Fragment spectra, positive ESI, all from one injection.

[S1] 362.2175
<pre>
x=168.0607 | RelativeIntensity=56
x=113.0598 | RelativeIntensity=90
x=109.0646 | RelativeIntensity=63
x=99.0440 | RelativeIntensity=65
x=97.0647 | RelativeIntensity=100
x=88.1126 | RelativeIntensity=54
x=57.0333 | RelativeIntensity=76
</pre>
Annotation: Best ion formula, uncertain: C17H32NO7+. This scan alone may not settle the call. Confidence 0.83. Retention 561 s. Energy setting: 30.
Peak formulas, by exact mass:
m/z 113.0598 C6H9O2+
m/z 109.0646 C7H9O+
m/z 99.0440 C5H7O2+
m/z 97.0647 C6H9O+
m/z 57.0333 C3H5O+

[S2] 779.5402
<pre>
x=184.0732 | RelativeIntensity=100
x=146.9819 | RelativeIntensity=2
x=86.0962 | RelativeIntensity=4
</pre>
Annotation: Best ion formula, uncertain: C42H78NNaO8P+. Class: Glycerophospholipids. What was isolated is the M+1 isotope of that ion. Confidence 0.83. Retention 561 s. Energy setting: 30.

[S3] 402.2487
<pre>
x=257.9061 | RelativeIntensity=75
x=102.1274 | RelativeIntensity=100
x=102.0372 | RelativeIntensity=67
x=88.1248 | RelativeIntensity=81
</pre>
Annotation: Best ion formula, uncertain: C20H36NO7+. This ion alone may not settle the call. Some main peaks are unassigned, so the spectrum may be mixed. The spectrum may be mixed. Retention 561 s. Energy setting: 30.

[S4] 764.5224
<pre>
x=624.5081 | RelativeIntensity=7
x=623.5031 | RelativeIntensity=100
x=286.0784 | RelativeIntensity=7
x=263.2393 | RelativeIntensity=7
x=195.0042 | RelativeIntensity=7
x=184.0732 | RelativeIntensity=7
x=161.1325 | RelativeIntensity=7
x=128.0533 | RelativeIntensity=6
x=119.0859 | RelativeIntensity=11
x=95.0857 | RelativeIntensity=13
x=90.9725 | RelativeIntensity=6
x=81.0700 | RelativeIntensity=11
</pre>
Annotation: Composition C43H75NO8P+; not identified further. Class: Glycerophospholipids. This scan alone may not settle the call. Confidence 0.98. Retention 561 s. Energy setting: 30.
Peak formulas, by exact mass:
m/z 623.5031 C41H67O4+
m/z 195.0042 C5H8O6P+
m/z 184.0732 C5H15NO4P+
m/z 161.1325 C12H17+
m/z 119.0859 C9H11+
m/z 95.0857 C7H11+
m/z 81.0700 C6H9+

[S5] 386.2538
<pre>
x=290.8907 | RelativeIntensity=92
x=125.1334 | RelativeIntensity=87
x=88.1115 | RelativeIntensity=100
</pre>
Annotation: Best ion formula, uncertain: C20H36NO6+. This scan alone may not settle the call. Retention 562 s. Energy setting: 30.

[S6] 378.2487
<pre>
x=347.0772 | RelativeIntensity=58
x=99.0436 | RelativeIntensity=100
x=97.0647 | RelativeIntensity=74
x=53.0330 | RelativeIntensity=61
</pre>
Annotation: Best ion formula, uncertain: C18H36NO7+. Confidence 0.71. The spectrum may be mixed. Retention 562 s. Energy setting: 30.
Peak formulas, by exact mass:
m/z 99.0436 C5H7O2+
m/z 97.0647 C6H9O+

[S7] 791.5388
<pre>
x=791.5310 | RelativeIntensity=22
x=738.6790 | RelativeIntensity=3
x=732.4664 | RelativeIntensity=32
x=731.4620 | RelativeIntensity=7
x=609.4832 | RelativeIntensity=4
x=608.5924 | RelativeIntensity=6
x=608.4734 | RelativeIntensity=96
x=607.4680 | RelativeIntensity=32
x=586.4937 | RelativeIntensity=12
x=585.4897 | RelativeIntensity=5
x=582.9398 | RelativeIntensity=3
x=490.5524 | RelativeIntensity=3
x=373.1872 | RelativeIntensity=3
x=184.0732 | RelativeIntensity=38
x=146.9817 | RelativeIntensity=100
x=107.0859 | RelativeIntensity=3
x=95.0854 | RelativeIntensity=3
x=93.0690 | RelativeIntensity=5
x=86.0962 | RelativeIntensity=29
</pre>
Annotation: Best ion formula, uncertain: C43H78NNaO8P+. Retention 562 s. Energy setting: 30.

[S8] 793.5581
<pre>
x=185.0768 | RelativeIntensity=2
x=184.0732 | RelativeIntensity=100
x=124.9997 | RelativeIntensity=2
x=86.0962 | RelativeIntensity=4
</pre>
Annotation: Best ion formula, uncertain: C45H79NO8P+. Retention 563 s. Energy setting: 30.

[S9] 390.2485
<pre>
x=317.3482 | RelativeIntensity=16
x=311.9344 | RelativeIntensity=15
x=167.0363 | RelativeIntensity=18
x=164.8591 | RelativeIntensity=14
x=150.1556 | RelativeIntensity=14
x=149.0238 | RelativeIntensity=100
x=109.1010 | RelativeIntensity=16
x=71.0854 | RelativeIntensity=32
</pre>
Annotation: Small ions: 109.1010 C8H13+, 71.0854 C5H11+. The spectrum may be mixed. Retention 563 s. Energy setting: 30.

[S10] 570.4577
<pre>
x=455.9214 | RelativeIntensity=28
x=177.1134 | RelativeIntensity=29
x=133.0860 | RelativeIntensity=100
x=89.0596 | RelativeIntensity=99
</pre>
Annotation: Composition C29H64NO9+; not identified further. Class: Organooxygen compounds. This scan alone may not settle the call. Confidence 0.92. Retention 563 s. Energy setting: 30.
Peak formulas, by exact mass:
m/z 133.0860 C6H13O3+
m/z 89.0596 C4H9O2+
Ranked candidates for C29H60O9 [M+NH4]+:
CCCCCCCCCCCCCOCCOCCOCCOCCOCCOCCOCCOCCO 21%
CCCCCCCCOCCOCCOCCOCCOCCOCCOCCOCCOCCCCC 9%
other 70%

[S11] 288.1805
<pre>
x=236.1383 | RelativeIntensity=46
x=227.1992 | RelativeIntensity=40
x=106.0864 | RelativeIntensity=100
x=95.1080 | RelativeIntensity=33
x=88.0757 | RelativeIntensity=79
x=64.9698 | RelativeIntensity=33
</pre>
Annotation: Composition C14H26NO5+; not identified further. This scan alone may not settle the call. Confidence 0.96. The spectrum may be mixed. Retention 563 s. Energy setting: 30.
Peak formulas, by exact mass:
m/z 106.0864 C4H12NO2+
m/z 88.0757 C4H10NO+

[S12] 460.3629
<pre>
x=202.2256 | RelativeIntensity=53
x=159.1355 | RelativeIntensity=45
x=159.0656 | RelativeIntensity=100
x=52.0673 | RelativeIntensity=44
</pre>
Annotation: Composition C25H50NO6+; not identified further. This scan alone may not settle the call. Some main peaks are unassigned, so the spectrum may be mixed. The spectrum may be mixed. Retention 563 s. Energy setting: 30.

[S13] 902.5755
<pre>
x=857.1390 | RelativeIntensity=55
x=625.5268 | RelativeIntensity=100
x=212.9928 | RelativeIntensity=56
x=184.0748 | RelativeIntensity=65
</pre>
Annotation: Best ion formula, uncertain: C47H85NO13P+. This scan alone may not settle the call. Confidence 0.70. Retention 564 s. Energy setting: 30.
Peak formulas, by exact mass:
m/z 184.0748 C12H10NO+

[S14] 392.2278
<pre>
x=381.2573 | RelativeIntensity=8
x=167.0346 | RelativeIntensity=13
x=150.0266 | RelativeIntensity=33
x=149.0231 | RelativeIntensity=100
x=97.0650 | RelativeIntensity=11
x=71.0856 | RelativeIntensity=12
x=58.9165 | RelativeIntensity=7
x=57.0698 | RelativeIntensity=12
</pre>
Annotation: Best ion formula, uncertain: C18H34NO8+. The call may need more than this one scan. Confidence 0.73. The spectrum may be mixed. Retention 564 s. Energy setting: 30.
Peak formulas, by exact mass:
m/z 167.0346 C8H7O4+
m/z 149.0231 C8H5O3+
m/z 97.0650 C6H9O+
m/z 71.0856 C5H11+
m/z 57.0698 C4H9+

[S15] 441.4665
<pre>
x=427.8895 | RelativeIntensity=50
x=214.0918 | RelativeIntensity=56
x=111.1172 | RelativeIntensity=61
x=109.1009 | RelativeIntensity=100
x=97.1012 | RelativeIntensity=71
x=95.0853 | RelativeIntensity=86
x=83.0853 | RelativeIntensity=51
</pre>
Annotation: Best ion formula, uncertain: C29H61O2+. This scan alone may not settle the call. Confidence 0.70. Retention 564 s. Energy setting: 30.
Peak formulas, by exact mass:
m/z 111.1172 C8H15+
m/z 109.1009 C8H13+
m/z 97.1012 C7H13+
m/z 95.0853 C7H11+
m/z 83.0853 C6H11+
Ranked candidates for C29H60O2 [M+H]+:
Erythro-6,8-nonacosanediol, CCCCCCCCCCCCCCCCCCCCCC(O)CC(O)CCCCC 5%
nonacosane-10,11-diol, CCCCCCCCCCCCCCCCCCC(O)C(O)CCCCCCCCC 4%
nonacosane-1,10-diol, CCCCCCCCCCCCCCCCCCCC(O)CCCCCCCCCO 3%
nonacosane-1,1-diol, CCCCCCCCCCCCCCCCCCCCCCCCCCCCC(O)O 3%
other 85%

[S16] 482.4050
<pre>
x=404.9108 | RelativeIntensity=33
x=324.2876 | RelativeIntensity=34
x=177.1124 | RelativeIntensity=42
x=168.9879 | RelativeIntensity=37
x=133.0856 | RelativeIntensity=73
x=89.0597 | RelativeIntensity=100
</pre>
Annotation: C25H56NO7+; most likely C25H52O7 as [M+NH4]+. No structure assigned. Class: Organooxygen compounds. This scan alone may not settle the call. Confidence 0.92. Retention 564 s. Energy setting: 30.
Ranked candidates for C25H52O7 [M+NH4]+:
CCCCCCCCCCCCCOCCOCCOCCOCCOCCOCCO 30%
CCCCCCCCCCCC(C)OCCOCCOCCOCCOCCOCCO (in silico) 4%
CC(C)CCCCCCCCCCOCCOCCOCCOCCOCCOCCO 3%
other 63%

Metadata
Source: Caenorhabditis elegans
Mass spectrometer: Thermo Orbitrap ID-X Tribrid
Study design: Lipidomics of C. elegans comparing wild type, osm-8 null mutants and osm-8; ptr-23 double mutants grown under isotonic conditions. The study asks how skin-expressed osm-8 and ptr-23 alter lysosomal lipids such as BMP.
Method: positive mode lipidomics, C18
Time: day 1 adult
Genotype: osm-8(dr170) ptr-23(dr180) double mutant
Material: whole worms (day 1 adults)
Medium: NGM plates with OP50, 51 mM NaCl
Data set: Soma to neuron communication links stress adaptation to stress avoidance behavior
